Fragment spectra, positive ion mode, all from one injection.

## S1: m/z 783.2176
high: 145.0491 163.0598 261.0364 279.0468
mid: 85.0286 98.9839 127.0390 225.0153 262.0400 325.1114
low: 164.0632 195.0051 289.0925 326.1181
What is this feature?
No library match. Formula: undetermined. Small ions: 127.0390 C6H7O3+, 85.0286 C4H5O2+. Retention time: 0.3 min.

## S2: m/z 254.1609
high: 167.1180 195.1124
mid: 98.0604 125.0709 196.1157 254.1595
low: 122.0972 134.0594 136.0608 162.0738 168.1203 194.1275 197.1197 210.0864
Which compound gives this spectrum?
Tentatively Verpacamide A, NC(N)=NCCCC1NC(=O)C2CCCN2C1=O or a related isomer (C11H19N5O2, [M+H]+). (p = 0.67). Retention time: 0.4 min.
Peaks:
- 98.0604 C5H8NO+
- 125.0709 C6H9N2O+
- 167.1180 C9H15N2O+
- 194.1275 C10H16N3O+
- 195.1124 C10H15N2O2+
- 254.1595 C11H20N5O2+ precursor
Ranked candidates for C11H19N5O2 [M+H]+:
- 0.67 Verpacamide A, NC(N)=NCCCC1NC(=O)C2CCCN2C1=O
- 0.33 something else

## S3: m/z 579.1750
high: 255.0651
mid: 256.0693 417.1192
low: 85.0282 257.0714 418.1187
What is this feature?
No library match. Tentative formulas, best first: C33H27N2O8+ 0.17. Retention time: 2.9 min.

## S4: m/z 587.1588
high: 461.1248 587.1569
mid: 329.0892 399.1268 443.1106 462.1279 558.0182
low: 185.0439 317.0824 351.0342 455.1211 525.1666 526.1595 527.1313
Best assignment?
Tentatively Cc1occc(=O)c1OC1OC(COC(=O)CC(C)(O)CC(=O)O)C(O)C(O)C1OC1OCC(O)(CO)C1O or a related isomer (C23H32O16, [M+Na]+). A better scan would help confirm this. (p = 0.66). Retention time: 3.1 min.
Peaks:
- 185.0439 C8H9O5+
- 317.0824 C11H18NaO9+
- 461.1248 C17H26NaO13+
- 587.1569 C23H32NaO16+ precursor
Ranked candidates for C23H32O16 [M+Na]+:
- 0.66 Cc1occc(=O)c1OC1OC(COC(=O)CC(C)(O)CC(=O)O)C(O)C(O)C1OC1OCC(O)(CO)C1O
- 0.34 something else

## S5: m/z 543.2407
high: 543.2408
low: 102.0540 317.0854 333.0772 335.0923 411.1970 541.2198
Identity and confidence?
Tentative composition C24H40NaO12+. A better scan would help confirm this. Retention time: 3.4 min.

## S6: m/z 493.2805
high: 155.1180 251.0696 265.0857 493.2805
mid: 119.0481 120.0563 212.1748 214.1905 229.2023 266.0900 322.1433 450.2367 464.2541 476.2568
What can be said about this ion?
Tentatively O=C1C2c3cc(ccc3OC2c2ccc(O)cc2)C2CC(O)=NCCCN1CCCCNCCCN2 or a related isomer (C28H36N4O4, [M+H]+). (p = 0.51). Retention time: 3.5 min.
Peaks:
- 119.0481 C8H7O+
- 155.1180 C8H15N2O+
- 212.1748 C11H22N3O+
- 214.1905 C11H24N3O+
- 229.2023 C11H25N4O+
- 251.0696 C16H11O3+
- 265.0857 C17H13O3+
- 322.1433 C20H20NO3+
- 450.2367 C26H32N3O4+
- 464.2541 C27H34N3O4+
- 493.2805 C28H37N4O4+ precursor
Ranked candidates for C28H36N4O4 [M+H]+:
- 0.35 O=C1C2c3cc(ccc3OC2c2ccc(O)cc2)C2CC(O)=NCCCN1CCCCNCCCN2
- 0.12 O=C1CC2NCCCNCCCCN(CCCN1)C(=O)C=Cc1ccc(O)c(c1)Oc1ccc2cc1
- 0.11 O=C1CC2NCCCNCCCCN(CCCN1)C(=O)C1c3c(cccc32)OC1c1ccc(O)cc1
- 0.06 O=C1CC2NCCCCNCCCN(CCCN1)C(=O)C1c3cc2ccc3OC1c1ccc(O)cc1
- 0.36 something else

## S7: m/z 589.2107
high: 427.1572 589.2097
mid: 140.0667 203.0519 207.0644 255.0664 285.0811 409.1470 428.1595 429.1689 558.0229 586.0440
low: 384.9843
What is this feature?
Likely formula C24H38O15 ([M+Na]+, ion C24H38NaO15+). (p = 0.75). Retention time: 3.6 min.
Peaks:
- 203.0519 C6H12NaO6+
- 207.0644 C11H11O4+
- 285.0811 C9H17O10+
- 409.1470 C18H26NaO9+
- 427.1572 C18H28NaO10+
- 589.2097 C24H38NaO15+ precursor
Ranked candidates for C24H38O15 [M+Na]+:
- 0.13 CC(=CC=CCC(C)C(O)CC(=O)O)C(=O)OCC1OC(OC2(CO)OC(CO)C(O)C2O)C(O)C(O)C1O
- 0.87 something else

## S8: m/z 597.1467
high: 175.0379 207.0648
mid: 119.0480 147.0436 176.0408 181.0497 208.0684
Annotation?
Tentative composition C26H29O16+. (p = 0.79). Retention time: 3.6 min.
Peaks:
- 119.0480 C8H7O+
- 147.0436 C9H7O2+
- 175.0379 C10H7O3+
- 181.0497 C9H9O4+
- 207.0648 C11H11O4+

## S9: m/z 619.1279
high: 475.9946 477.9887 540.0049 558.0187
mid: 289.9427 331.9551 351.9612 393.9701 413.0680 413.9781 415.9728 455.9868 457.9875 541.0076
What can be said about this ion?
Reads as inorganic or metal-containing ion. (p = 0.80). Retention time: 3.7 min.

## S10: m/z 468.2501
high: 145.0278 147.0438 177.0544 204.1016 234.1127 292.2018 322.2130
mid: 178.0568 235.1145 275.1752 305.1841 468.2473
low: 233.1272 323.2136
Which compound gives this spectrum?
Tentatively COc1cc(C=CC(=O)NCCCCN(CCCN)C(=O)C=Cc2ccc(O)cc2)ccc1O or a related isomer (C26H33N3O5, [M+H]+). (p = 0.53). Retention time: 3.9 min.
Peaks:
- 145.0278 C9H5O2+
- 147.0438 C9H7O2+
- 177.0544 C10H9O3+
- 204.1016 C12H14NO2+
- 233.1272 C13H17N2O2+
- 234.1127 C13H16NO3+
- 275.1752 C16H23N2O2+
- 292.2018 C16H26N3O2+
- 305.1841 C17H25N2O3+
- 468.2473 C26H34N3O5+ precursor
Ranked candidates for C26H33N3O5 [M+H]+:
- 0.12 COc1cc(C=CC(=O)NCCCCN(CCCN)C(=O)C=Cc2ccc(O)cc2)ccc1O
- 0.11 COc1cc(C=CC(=O)NCCCCNCCCNC(=O)C=Cc2ccc(O)cc2)ccc1O
- 0.10 COc1cc(C=CC(=O)N(CCCCN)CCCNC(=O)C=Cc2ccc(O)cc2)ccc1O
- 0.05 COc1cc(C=CC(=O)NCCCNCCCCNC(=O)C=Cc2ccc(O)cc2)ccc1O
- 0.62 something else

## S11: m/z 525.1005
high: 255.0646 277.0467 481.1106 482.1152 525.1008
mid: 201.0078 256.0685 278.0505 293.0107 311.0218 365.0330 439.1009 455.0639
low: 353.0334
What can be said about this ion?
Likely Malonyldaidzin, O=C(O)CC(=O)OCC1OC(Oc2ccc3c(=O)c(-c4ccc(O)cc4)coc3c2)C(O)C(O)C1O or a close isomer (C24H22O12, [M+Na]+). (p = 0.82). Retention time: 3.9 min.
Peaks:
- 255.0646 C15H11O4+
- 277.0467 C15H10NaO4+
- 293.0107 C7H10NaO11+
- 311.0218 C7H12NaO12+
- 481.1106 C23H22NaO10+
- 525.1008 C24H22NaO12+ precursor
Ranked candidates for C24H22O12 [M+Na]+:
- 0.43 Malonyldaidzin, O=C(O)CC(=O)OCC1OC(Oc2ccc3c(=O)c(-c4ccc(O)cc4)coc3c2)C(O)C(O)C1O
- 0.07 O=C(O)CC(=O)OCC1OC(Oc2cc(O)c3c(=O)c(-c4ccccc4)coc3c2)C(O)C(O)C1O
- 0.50 something else

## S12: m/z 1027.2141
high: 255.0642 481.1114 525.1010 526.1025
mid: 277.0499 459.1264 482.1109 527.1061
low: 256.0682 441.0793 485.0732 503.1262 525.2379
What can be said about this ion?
Tentative composition C48H44NaO24+. Some main peaks are unassigned, so the spectrum may be mixed. Retention time: 3.9 min.

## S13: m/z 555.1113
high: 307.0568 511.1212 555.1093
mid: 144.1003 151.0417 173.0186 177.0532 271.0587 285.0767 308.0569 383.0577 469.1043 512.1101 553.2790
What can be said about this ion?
Likely Biochanin A 7-(6-malonylglucoside), COc1ccc(-c2coc3cc(OC4OC(COC(=O)CC(=O)O)C(O)C(O)C4O)cc(O)c3c2=O)cc1 or a close isomer (C25H24O13, [M+Na]+). (p = 0.76). Retention time: 4.0 min.
Peaks:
- 177.0532 C10H9O3+
- 271.0587 C15H11O5+
- 307.0568 C16H12NaO5+
- 383.0577 C14H16NaO11+
- 511.1212 C24H24NaO11+
- 555.1093 C25H24NaO13+ precursor
Ranked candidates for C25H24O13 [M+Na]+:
- 0.07 Biochanin A 7-(6-malonylglucoside), COc1ccc(-c2coc3cc(OC4OC(COC(=O)CC(=O)O)C(O)C(O)C4O)cc(O)c3c2=O)cc1
- 0.06 COc1ccc(-c2cc(=O)c3c(O)cc(OC4OC(COC(=O)CC(=O)O)C(O)C(O)C4O)cc3o2)cc1
- 0.87 something else

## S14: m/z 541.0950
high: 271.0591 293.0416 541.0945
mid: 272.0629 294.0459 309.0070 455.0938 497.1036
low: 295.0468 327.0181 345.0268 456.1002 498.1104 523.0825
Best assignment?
Likely Malonylgenistin, O=C(O)CC(=O)OCC1OC(Oc2cc(O)c3c(=O)c(-c4ccc(O)cc4)coc3c2)C(O)C(O)C1O or a close isomer (C24H22O13, [M+Na]+). (p = 0.75). Retention time: 4.2 min.
Peaks:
- 271.0591 C15H11O5+
- 293.0416 C15H10NaO5+
- 455.0938 C21H20NaO10+
- 497.1036 C23H22NaO11+
- 541.0945 C24H22NaO13+ precursor
Ranked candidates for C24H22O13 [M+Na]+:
- 0.23 Malonylgenistin, O=C(O)CC(=O)OCC1OC(Oc2cc(O)c3c(=O)c(-c4ccc(O)cc4)coc3c2)C(O)C(O)C1O
- 0.16 O=C(O)CC(=O)OCC1OC(Oc2cc(O)c3c(=O)cc(-c4ccc(O)cc4)oc3c2)C(O)C(O)C1O
- 0.61 something else

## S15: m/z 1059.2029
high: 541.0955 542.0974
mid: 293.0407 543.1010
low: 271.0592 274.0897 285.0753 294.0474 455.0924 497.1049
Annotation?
Ion formula C48H44NaO26+; adduct and structure open. Some main peaks are unassigned, so the spectrum may be mixed. Retention time: 4.2 min.

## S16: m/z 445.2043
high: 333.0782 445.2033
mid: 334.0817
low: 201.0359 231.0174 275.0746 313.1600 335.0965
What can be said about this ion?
Tentatively 1-Octen-3-yl primeveroside, C=CC(CCCCC)OC1OC(COC2OCC(O)C(O)C2O)C(O)C(O)C1O or a related isomer (C19H34O10, [M+Na]+). Likely class: Fatty Acyls. (p = 0.63). Retention time: 4.3 min.
Peaks:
- 201.0359 C6H10NaO6+
- 313.1600 C14H26NaO6+
- 333.0782 C11H18NaO10+
- 445.2033 C19H34NaO10+ precursor
Ranked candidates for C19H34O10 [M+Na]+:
- 0.34 1-Octen-3-yl primeveroside, C=CC(CCCCC)OC1OC(COC2OCC(O)C(O)C2O)C(O)C(O)C1O
- 0.66 something else

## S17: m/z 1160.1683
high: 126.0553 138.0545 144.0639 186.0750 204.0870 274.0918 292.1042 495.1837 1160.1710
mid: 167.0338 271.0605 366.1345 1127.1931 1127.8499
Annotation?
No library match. Formula: undetermined. Small ions: 138.0545 C7H8NO2+, 126.0553 C6H8NO2+. Retention time: 4.3 min.

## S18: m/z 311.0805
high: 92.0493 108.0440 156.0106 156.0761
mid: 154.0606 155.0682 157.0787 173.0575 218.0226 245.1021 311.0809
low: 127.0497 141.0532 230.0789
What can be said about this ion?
Likely Sulfadimethoxine, COc1cc(NS(=O)(=O)c2ccc(N)cc2)nc(OC)n1 (C12H14N4O4S, [M+H]+). (p = 0.79). Retention time: 4.3 min.
Peaks:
- 92.0493 C6H6N+
- 108.0440 C6H6NO+
- 127.0497 C5H7N2O2+
- 154.0606 C6H8N3O2+
- 156.0106 C6H6NO2S+
- 156.0761 C6H10N3O2+
- 218.0226 C6H8N3O4S+
- 245.1021 C12H13N4O2+
- 311.0809 C12H15N4O4S+ precursor
Ranked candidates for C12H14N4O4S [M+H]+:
- 0.79 Sulfadimethoxine, COc1cc(NS(=O)(=O)c2ccc(N)cc2)nc(OC)n1
- 0.09 sulphamoprine, COc1cc(OC)nc(NS(=O)(=O)c2ccc(N)cc2)n1
- 0.05 Sulfadoxine, COc1ncnc(NS(=O)(=O)c2ccc(N)cc2)c1OC
- 0.07 something else

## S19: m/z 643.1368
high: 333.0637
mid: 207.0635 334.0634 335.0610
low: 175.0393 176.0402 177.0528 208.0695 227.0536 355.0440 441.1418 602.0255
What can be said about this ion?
Tentative composition C24H28N8NaO8S2+. (p = 0.79). Retention time: 4.3 min.

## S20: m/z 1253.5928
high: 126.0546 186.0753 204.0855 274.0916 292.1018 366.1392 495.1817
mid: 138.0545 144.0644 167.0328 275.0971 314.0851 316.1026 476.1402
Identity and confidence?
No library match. Formula: undetermined. Small ions: 138.0545 C7H8NO2+, 126.0546 C6H8NO2+. Retention time: 4.4 min.

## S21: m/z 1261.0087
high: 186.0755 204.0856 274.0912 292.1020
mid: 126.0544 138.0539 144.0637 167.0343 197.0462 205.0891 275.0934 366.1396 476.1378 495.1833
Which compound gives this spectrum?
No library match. Formula: undetermined. Retention time: 4.4 min.

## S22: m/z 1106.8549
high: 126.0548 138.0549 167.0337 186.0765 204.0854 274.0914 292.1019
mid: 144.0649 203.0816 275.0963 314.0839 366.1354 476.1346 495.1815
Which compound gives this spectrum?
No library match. Formula: undetermined. Small ions: 144.0649 C6H10NO3+, 138.0549 C7H8NO2+, 126.0548 C6H8NO2+. Retention time: 4.4 min.

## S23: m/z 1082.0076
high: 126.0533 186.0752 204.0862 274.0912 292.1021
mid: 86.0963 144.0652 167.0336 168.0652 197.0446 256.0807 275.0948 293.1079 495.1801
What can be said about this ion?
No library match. Formula: undetermined. Small ions: 168.0652 C8H10NO3+, 144.0652 C6H10NO3+, 86.0963 C5H12N+. Retention time: 4.4 min.

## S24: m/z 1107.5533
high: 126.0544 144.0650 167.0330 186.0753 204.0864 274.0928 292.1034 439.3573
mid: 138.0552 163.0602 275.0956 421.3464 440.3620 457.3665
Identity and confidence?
Ion formula C53H87O24+; adduct and structure open. A better scan would help confirm this. Some main peaks are unassigned, so the spectrum may be mixed. Retention time: 4.4 min.

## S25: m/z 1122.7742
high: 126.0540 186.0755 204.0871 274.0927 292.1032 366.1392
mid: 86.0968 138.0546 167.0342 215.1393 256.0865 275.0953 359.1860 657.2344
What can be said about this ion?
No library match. Formula: undetermined. Small ions: 138.0546 C7H8NO2+, 86.0968 C5H12N+. Retention time: 4.4 min.

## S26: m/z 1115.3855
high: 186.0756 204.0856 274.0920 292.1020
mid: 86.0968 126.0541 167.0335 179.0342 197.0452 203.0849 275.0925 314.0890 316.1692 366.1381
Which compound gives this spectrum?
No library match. Formula: undetermined. Small ions: 86.0968 C5H12N+. Retention time: 4.4 min.

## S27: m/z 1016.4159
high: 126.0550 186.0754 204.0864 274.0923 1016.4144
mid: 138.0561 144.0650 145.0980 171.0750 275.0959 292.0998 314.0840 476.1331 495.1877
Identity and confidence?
Tentative composition C39H66N7O24+. (p = 0.56). Retention time: 4.5 min.
Peaks:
- 126.0550 C6H8NO2+
- 144.0650 C6H10NO3+
- 171.0750 C5H9N5O2+•
- 186.0754 C8H12NO4+
- 204.0864 C8H14NO5+
- 292.0998 C7H14N7O6+
- 314.0840 C9H12N7O6+
- 1016.4144 C39H66N7O24+ precursor

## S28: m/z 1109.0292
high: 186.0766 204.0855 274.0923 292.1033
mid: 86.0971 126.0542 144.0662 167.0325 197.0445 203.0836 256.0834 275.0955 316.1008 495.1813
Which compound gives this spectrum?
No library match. Formula: undetermined. Retention time: 4.5 min.

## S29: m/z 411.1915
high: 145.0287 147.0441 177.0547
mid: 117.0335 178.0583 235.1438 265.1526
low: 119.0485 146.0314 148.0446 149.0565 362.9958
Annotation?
Likely COc1cc(C=CC(=O)NCCCCNC(=O)C=Cc2ccc(O)cc2)ccc1O (C23H26N2O5, [M+H]+). (p = 0.72). Retention time: 4.5 min.
Peaks:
- 117.0335 C8H5O+
- 145.0287 C9H5O2+
- 147.0441 C9H7O2+ coumaroyl acylium
- 177.0547 C10H9O3+ feruloyl acylium
- 235.1438 C13H19N2O2+
Ranked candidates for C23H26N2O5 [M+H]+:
- 0.72 COc1cc(C=CC(=O)NCCCCNC(=O)C=Cc2ccc(O)cc2)ccc1O
- 0.04 Coumaroyl feruloylputrescine, COc1cc(C=CC(=O)N(CCCCN)C(=O)C=Cc2ccc(O)cc2)ccc1O
- 0.24 something else

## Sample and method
Source given for the study: food metagenome
MS platform: maXis
Method: C18 RP-UHPLC maXis positive
Material: corn-soy-whey blend
Extract: methanol
Title: Peanut powders and RUSF
Tags: food
